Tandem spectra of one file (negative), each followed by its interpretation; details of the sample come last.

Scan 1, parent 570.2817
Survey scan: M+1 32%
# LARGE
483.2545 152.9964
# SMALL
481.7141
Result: Composition C28H45NO9P-; not identified further. A better scan would help confirm this. Observed at 223 s. Energy setting: 30.

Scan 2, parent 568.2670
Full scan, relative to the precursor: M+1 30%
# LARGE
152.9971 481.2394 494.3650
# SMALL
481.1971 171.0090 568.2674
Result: Composition C28H43NO9P-; not identified further. Observed at 222 s. Energy setting: 30.

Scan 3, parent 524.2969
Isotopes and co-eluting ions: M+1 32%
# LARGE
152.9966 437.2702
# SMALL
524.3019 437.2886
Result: Likely the lipid LPS 18:0 (C24H48NO9P, [M-H]-). Observed at 222 s. Energy setting: 30.
Fragment ions: 152.9966 C3H6O5P-; 524.3019 C24H47NO9P- precursor

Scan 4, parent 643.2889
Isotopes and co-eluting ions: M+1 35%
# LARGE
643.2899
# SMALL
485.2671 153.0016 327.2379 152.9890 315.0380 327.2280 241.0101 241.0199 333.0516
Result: Tentatively the lipid LPI 22:6 (C31H49O12P, [M-H]-). Observed at 223 s. Energy setting: 30.
Fragment ions: 241.0101 C6H10O8P-; 333.0516 C16H14O6P-; 485.2671 C25H42O7P-; 643.2899 C31H48O12P- precursor

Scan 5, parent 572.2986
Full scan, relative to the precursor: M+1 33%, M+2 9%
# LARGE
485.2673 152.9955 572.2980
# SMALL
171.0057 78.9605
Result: Tentatively the lipid LPS 22:4 (C28H48NO9P, [M-H]-). Observed at 223 s. Energy setting: 30.
Fragment ions: 152.9955 C3H6O5P-; 485.2673 C25H42O7P- (loss of C3H5NO2); 572.2980 C28H47NO9P- precursor

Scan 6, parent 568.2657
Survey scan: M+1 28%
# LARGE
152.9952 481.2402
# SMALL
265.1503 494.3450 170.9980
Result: Tentatively the lipid LPS 22:6 (C28H44NO9P, [M-H]-). Observed at 223 s. Energy setting: 30.
Fragment ions: 152.9952 C3H6O5P-

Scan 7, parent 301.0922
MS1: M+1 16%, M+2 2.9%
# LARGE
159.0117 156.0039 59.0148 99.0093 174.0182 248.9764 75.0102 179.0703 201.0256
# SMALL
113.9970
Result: Ion formula probably C13H17O8-. A better scan would help confirm this. Much of the strong signal is not assigned to this ion. Observed at 223 s. Energy setting: 30.

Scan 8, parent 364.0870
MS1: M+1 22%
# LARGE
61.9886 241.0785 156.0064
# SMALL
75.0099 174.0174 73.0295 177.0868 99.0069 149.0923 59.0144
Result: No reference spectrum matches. No formula scored well. Small ions: 149.0923 C5H13N2O3-, 75.0099 C2H3O3-, 73.0295 C3H5O2-. Observed at 224 s. Energy setting: 30.

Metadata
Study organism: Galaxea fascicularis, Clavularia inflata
Instrument: ABI Sciex 6600 TripleTOF
Study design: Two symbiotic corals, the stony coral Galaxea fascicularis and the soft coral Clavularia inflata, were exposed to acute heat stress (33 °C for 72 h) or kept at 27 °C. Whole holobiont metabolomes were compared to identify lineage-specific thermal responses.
Sample metadata: method: HILIC, negative mode; time: 72 h; material: whole coral holobiont; treatment: heat stress (33 °C)
Title: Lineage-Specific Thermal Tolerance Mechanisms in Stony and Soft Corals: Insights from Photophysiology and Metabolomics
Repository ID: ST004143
